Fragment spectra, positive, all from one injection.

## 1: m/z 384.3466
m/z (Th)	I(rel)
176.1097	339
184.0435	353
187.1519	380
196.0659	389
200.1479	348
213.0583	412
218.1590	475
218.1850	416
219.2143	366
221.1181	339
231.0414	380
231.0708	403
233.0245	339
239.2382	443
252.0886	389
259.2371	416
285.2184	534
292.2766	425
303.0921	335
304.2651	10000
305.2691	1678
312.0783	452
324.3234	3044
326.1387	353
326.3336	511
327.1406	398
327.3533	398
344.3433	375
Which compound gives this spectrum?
Tentative composition C23H46NO3+. tR 542 s.

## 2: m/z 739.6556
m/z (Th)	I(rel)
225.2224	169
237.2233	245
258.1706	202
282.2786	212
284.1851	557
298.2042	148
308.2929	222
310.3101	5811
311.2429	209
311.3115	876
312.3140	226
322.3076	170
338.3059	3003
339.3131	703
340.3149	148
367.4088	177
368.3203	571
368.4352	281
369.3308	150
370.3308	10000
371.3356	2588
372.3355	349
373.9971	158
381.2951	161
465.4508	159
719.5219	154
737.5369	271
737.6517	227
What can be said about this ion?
Tentative composition C44H87N2O6+. Confidence 0.80. tR 527 s.
Fragment ions: 284.1851 C15H26NO4+; 310.3101 C20H40NO+; 338.3059 C21H40NO2+; 370.3308 C22H44NO3+

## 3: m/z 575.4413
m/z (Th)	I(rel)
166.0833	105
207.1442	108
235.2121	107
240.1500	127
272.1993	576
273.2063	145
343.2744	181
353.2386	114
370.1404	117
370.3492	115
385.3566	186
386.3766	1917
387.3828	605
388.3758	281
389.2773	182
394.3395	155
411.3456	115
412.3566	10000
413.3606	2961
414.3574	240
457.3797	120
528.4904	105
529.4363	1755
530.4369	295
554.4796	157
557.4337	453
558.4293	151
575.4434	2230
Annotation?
[M+H]+ of C34H58N2O5; a weak lead is CC(C)C(NC(=O)C(NC(=O)CCC(C)C1CCC2C3CCC4CC(O)CCC4(C)C3CCC12C)C(C)C)C(=O)O or something close to it. Confidence 0.51. tR 558 s.
Fragment ions: 272.1993 C18H26NO+; 386.3766 C27H48N+; 412.3566 C28H46NO+; 529.4363 C33H57N2O3+ (CH2O2 lost); 575.4434 C34H59N2O5+ (precursor)
Possible structures for C34H58N2O5 [M+H]+ (probability): CC(C)C(NC(=O)C(NC(=O)CCC(C)C1CCC2C3CCC4CC(O)CCC4(C)C3CCC12C)C(C)C)C(=O)O (42%); something else (58%)

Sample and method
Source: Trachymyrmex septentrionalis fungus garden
Acquired on: maXis
Sample: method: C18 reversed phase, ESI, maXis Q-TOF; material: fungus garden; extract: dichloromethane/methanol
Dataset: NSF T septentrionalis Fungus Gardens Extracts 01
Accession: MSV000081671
